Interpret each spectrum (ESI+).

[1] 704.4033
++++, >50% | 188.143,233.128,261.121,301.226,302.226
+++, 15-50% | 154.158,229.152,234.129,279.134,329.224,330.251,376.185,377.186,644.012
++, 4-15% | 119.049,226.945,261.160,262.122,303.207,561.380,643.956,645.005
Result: C39H54N5O7+; most likely C39H53N5O7 as [M+H]+. No structure assigned. This scan alone may not settle the call. Estimated probability 0.76. Retention 396 s.
Peak formulas, by exact mass: 119.049 C8H7O+ | 154.158 C10H20N+ | 188.143 C13H18N+ | 234.129 C17H16N+ | 261.121 C9H17N4O5+ | 302.226 C18H28N3O+ | 329.224 C20H29N2O2+ | 330.251 C15H32N5O3+

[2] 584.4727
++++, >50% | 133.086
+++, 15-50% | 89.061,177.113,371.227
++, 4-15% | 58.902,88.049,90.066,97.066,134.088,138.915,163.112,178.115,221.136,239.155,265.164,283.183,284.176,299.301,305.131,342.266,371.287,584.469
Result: [M+NH4]+ of C30H62O9; a weak lead is CCCCCCCCCCCCCCOCCOCCOCCOCCOCCOCCOCCOCCO or something close to it. Likely class: Organooxygen compounds. Estimated probability 0.54. Retention 503 s.
Candidates for C30H62O9 [M+NH4]+, with the chance of each: CCCCCCCCCCCCCCOCCOCCOCCOCCOCCOCCOCCOCCO: 54% | something else: 46%
Peak formulas, by exact mass: 89.061 C4H9O2+ | 97.066 C6H9O+ | 133.086 C6H13O3+ | 163.112 C11H15O+ | 177.113 C8H17O4+ | 265.164 C12H25O6+ | 371.227 C16H35O9+ | 584.469 precursor

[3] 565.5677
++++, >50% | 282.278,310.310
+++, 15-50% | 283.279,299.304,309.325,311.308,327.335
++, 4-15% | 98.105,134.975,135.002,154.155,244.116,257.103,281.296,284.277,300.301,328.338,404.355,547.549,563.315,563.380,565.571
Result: Likely N-[2-(hexadecanoylamino)ethyl]octadecanamide, CCCCCCCCCCCCCCCCCC(=O)NCCNC(=O)CCCCCCCCCCCCCCC or a close isomer (C36H72N2O2, [M+H]+). Estimated probability 0.70. Retention 517 s.
Candidates for C36H72N2O2 [M+H]+, with the chance of each: N-[2-(hexadecanoylamino)ethyl]octadecanamide, CCCCCCCCCCCCCCCCCC(=O)NCCNC(=O)CCCCCCCCCCCCCCC: 70% | something else: 30%
Peak formulas, by exact mass: 281.296 C18H37N2+ | 282.278 C18H36NO+ | 299.304 C18H39N2O+ | 309.325 C20H41N2+ | 310.310 C20H40NO+ | 311.308 C19H39N2O+ | 327.335 C20H43N2O+ | 565.571 precursor

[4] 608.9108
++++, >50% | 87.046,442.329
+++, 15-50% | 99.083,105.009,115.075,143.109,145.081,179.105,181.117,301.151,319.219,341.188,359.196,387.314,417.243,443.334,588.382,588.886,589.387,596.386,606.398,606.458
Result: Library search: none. No formula scored well. Small ions: 99.083 C6H11O+, 87.046 C4H7O2+. Retention 530 s.

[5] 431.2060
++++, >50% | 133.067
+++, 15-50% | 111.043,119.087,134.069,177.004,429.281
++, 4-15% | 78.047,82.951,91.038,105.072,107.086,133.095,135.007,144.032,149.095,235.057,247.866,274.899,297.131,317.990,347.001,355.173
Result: Ion formula probably C24H31O7+. Estimated probability 0.61. Retention 405 s.
Peak formulas, by exact mass: 91.038 C3H7O3+ | 107.086 C8H11+ | 111.043 C6H7O2+ | 119.087 C9H11+ | 133.067 C9H9O+ | 149.095 C10H13O+ | 177.004 C5H5O7+ | 355.173 C18H27O7+ (C6H4 lost)

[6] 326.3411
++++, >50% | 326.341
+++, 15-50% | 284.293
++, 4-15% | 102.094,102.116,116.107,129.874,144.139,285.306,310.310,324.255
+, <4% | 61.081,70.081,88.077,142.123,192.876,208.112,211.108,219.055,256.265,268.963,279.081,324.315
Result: Ion formula probably C21H44NO+. Estimated probability 0.88. Retention 541 s.
Candidates for C21H43NO [M+H]+, with the chance of each: N-propyloctadecanamide, CCCCCCCCCCCCCCCCCC(=O)NCCC: 38% | something else: 62%
Peak formulas, by exact mass: 88.077 C4H10NO+ | 116.107 C6H14NO+ | 142.123 C8H16NO+ | 144.139 C8H18NO+ | 256.265 C16H34NO+ (C5H10 lost) | 284.293 C18H38NO+ (C3H6 lost) | 310.310 C20H40NO+ (CH4 lost) | 326.341 precursor

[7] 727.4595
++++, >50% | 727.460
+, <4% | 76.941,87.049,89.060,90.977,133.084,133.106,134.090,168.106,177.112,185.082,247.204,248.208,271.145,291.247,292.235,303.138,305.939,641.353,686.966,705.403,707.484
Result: Composition C37H68NaO12+; not identified further. This ion alone may not settle the call. Retention 473 s.

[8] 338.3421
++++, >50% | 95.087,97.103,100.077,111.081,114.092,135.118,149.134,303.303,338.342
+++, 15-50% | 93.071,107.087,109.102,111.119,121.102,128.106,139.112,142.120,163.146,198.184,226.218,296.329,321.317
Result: C22H44NO+; most likely C22H43NO as [M+H]+. No structure assigned. Likely class: Fatty Acyls. Estimated probability 0.95. Retention 543 s.
Peak formulas, by exact mass: 93.071 C7H9+ | 95.087 C7H11+ | 97.103 C7H13+ | 100.077 C5H10NO+ | 107.087 C8H11+ | 109.102 C8H13+ | 111.081 C7H11O+ | 111.119 C8H15+ | 114.092 C6H12NO+ | 121.102 C9H13+ | 128.106 C7H14NO+ | 135.118 C10H15+ | 139.112 C9H15O+ | 149.134 C11H17+ | 198.184 C12H24NO+ | 226.218 C14H28NO+ | 296.329 C20H42N+ (C2H2O lost) | 303.303 C22H39+ (H2O + NH3 lost) | 321.317 C22H41O+ (NH3 lost) | 338.342 precursor

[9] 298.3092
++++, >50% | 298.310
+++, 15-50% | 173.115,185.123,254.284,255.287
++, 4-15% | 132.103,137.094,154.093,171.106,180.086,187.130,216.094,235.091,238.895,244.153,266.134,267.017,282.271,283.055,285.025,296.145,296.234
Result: Ion formula probably C19H40NO+. Much of the strong signal is not assigned to this ion. Retention 530 s.

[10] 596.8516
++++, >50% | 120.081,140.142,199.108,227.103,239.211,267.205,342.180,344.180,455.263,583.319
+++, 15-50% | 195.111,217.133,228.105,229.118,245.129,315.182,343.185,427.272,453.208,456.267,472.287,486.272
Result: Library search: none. No formula scored well. Small ions: 140.142 C9H18N+. Retention 386 s.

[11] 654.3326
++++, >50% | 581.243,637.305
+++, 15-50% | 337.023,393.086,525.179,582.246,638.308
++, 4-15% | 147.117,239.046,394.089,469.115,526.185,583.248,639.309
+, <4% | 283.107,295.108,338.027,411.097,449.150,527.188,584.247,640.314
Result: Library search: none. Formula candidates: C42H44N3O4+, score 0.17. Mass differences fit NH3 to 637.305. Retention 508 s.

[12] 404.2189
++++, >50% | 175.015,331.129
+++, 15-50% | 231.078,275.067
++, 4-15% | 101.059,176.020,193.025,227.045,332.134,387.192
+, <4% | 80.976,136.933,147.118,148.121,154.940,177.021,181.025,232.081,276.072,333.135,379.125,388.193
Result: Ion formula probably C19H35NO6P+. Estimated probability 0.64. Retention 417 s.
Candidates for C19H31O6P [M+NH4]+, with the chance of each: CC(C)(C)c1ccc(OP2(=O)OCC(CO)(CO)CO2)c(C(C)(C)C)c1 (in silico): 16% | something else: 84%
Peak formulas, by exact mass: 101.059 C5H9O2+ | 175.015 C6H8O4P+ | 193.025 C6H10O5P+ | 231.078 C10H16O4P+ | 275.067 C11H16O6P+ | 331.129 C15H24O6P+ (C4H11N lost) | 387.192 C19H32O6P+ (NH3 lost)

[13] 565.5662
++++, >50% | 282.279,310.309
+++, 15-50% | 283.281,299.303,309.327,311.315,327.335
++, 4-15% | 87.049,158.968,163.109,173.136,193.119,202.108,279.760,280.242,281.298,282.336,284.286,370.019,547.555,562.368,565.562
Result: Ion formula probably C36H73N2O2+. Estimated probability 0.59. Retention 521 s.
Candidates for C36H72N2O2 [M+H]+, with the chance of each: N-[2-(hexadecanoylamino)ethyl]octadecanamide, CCCCCCCCCCCCCCCCCC(=O)NCCNC(=O)CCCCCCCCCCCCCCC: 21% | N-[4-(hexadecanoylamino)butyl]hexadecanamide, CCCCCCCCCCCCCCCC(=O)NCCCCNC(=O)CCCCCCCCCCCCCCC: 14% | something else: 65%
Peak formulas, by exact mass: 281.298 C18H37N2+ | 282.279 C18H36NO+ | 309.327 C20H41N2+ | 310.309 C20H40NO+ | 327.335 C20H43N2O+ | 547.555 C36H71N2O+ (H2O lost) | 565.562 precursor

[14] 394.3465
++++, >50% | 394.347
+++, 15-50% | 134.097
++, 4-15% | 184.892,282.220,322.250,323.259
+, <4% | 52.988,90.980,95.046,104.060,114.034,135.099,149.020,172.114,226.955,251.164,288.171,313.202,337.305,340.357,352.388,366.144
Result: C28H44N+; most likely C28H43N as [M+H]+. No structure assigned. Estimated probability 0.83. Retention 568 s.
Candidates for C28H43N [M+H]+, with the chance of each: DODPA, CC(C)(C)CC(C)(C)c1ccc(Nc2ccc(C(C)(C)CC(C)(C)C)cc2)cc1: 19% | something else: 81%
Peak formulas, by exact mass: 134.097 C9H12N+ | 172.114 C12H14N+ | 282.220 C20H28N+ | 394.347 precursor

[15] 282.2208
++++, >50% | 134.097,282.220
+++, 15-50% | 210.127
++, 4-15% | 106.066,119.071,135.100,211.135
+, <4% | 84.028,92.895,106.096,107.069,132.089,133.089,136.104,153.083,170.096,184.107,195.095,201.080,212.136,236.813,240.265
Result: [M+H]+ of C20H27N; a weak lead is DBDPA, CC(C)(C)c1ccc(Nc2ccc(C(C)(C)C)cc2)cc1 or something close to it. This scan alone may not settle the call. Estimated probability 0.67. Retention 510 s.
Candidates for C20H27N [M+H]+, with the chance of each: DBDPA, CC(C)(C)c1ccc(Nc2ccc(C(C)(C)C)cc2)cc1: 35% | N-phenyl-4-(2,4,4-trimethylpentan-2-yl)aniline, CC(C)(C)CC(C)(C)c1ccc(Nc2ccccc2)cc1: 12% | something else: 53%
Peak formulas, by exact mass: 106.066 C7H8N+ | 134.097 C9H12N+ | 210.127 C15H16N+ (C5H12 lost) | 282.220 precursor

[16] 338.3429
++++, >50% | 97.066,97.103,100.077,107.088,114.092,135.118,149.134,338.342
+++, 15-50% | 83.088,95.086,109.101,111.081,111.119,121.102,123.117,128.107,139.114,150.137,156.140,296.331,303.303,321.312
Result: Composition C22H44NO+; not identified further. Estimated probability 0.91. Retention 544 s.
Peak formulas, by exact mass: 95.086 C7H11+ | 97.066 C6H9O+ | 97.103 C7H13+ | 100.077 C5H10NO+ | 109.101 C8H13+ | 111.081 C7H11O+ | 111.119 C8H15+ | 114.092 C6H12NO+ | 121.102 C9H13+ | 123.117 C9H15+ | 128.107 C7H14NO+ | 135.118 C10H15+ | 149.134 C11H17+ | 156.140 C9H18NO+ | 296.331 C20H42N+ (C2H2O lost) | 303.303 C22H39+ (H2O + NH3 lost) | 338.342 precursor

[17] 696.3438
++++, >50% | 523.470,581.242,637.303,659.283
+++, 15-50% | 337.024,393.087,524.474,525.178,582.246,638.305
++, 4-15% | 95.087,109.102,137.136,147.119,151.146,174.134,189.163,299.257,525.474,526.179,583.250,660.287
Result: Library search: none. No formula scored well. Small ions: 109.102 C8H13+, 95.087 C7H11+. Retention 508 s.

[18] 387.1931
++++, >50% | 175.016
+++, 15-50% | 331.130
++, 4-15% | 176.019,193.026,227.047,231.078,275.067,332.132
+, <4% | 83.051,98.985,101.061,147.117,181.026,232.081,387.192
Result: Ion formula probably C19H32O6P+. Estimated probability 0.66. Retention 416 s.
Peak formulas, by exact mass: 175.016 C6H8O4P+ | 193.026 C6H10O5P+ | 227.047 C10H12O4P+ | 231.078 C10H16O4P+ | 275.067 C11H16O6P+ | 331.130 C15H24O6P+ (C4H8 lost) | 387.192 precursor

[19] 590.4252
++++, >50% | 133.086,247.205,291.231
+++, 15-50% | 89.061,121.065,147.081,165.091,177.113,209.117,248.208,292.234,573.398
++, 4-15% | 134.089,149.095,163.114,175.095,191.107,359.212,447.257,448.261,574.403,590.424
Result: [M+NH4]+ of C31H56O9; a weak lead is CCCCCCCCCc1ccc(OCCOCCOCCOCCOCCOCCOCCOCCO)cc1 or something close to it. Estimated probability 0.52. Retention 474 s.
Candidates for C31H56O9 [M+NH4]+, with the chance of each: CCCCCCC(C)(C)c1ccc(OCCOCCOCCOCCOCCOCCOCCOCCO)cc1: 19% | CCCCCCCCCc1ccc(OCCOCCOCCOCCOCCOCCOCCOCCO)cc1: 19% | something else: 62%
Peak formulas, by exact mass: 121.065 C8H9O+ | 147.081 C10H11O+ | 149.095 C10H13O+ | 163.114 C11H15O+ | 165.091 C10H13O2+ | 191.107 C12H15O2+ | 209.117 C12H17O3+ | 247.205 C17H27O+ | 291.231 C19H31O2+ | 359.212 C18H31O7+ | 447.257 C22H39O9+ | 448.261 C21H38NO9+ | 573.398 C31H57O9+ (NH3 lost) | 590.424 precursor

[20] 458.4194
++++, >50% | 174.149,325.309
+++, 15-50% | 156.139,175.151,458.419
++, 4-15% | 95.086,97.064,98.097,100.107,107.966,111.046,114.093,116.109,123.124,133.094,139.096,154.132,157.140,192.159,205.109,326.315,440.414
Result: Tentatively the lipid Cer 27:0;O3 (C27H55NO4, [M+H]+). Estimated probability 0.58. Retention 485 s.
Peak formulas, by exact mass: 95.086 C7H11+ | 97.064 C6H9O+ | 98.097 C6H12N+ | 111.046 C6H7O2+ | 114.093 C6H12NO+ | 116.109 C6H14NO+ | 156.139 C9H18NO+ | 174.149 C9H20NO2+ | 192.159 C9H22NO3+ | 325.309 C21H41O2+ | 440.414 C27H54NO3+ (H2O lost) | 458.419 precursor

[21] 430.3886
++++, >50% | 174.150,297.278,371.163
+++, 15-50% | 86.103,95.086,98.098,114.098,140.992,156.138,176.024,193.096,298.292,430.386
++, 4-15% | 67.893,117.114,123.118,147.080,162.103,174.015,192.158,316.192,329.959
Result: Ion formula probably C25H52NO4+. This scan alone may not settle the call. Retention 468 s.

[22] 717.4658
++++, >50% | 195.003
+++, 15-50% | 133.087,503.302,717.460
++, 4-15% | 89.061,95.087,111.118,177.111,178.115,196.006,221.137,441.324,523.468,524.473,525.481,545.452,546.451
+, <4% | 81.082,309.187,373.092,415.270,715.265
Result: Ion formula probably C36H71NaO10P+. Estimated probability 0.58. Retention 499 s.
Peak formulas, by exact mass: 95.087 C7H11+ | 111.118 C8H15+ | 195.003 C3H9NaO6P+ | 503.302 C22H48O10P+

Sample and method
Species: Staphylococcus aureus
Mass spectrometer: maxis
Preparation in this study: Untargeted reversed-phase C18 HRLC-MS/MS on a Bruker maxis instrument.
Sample: medium: RPMI
Data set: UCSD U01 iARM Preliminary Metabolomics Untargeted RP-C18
Keywords: UCSD U01
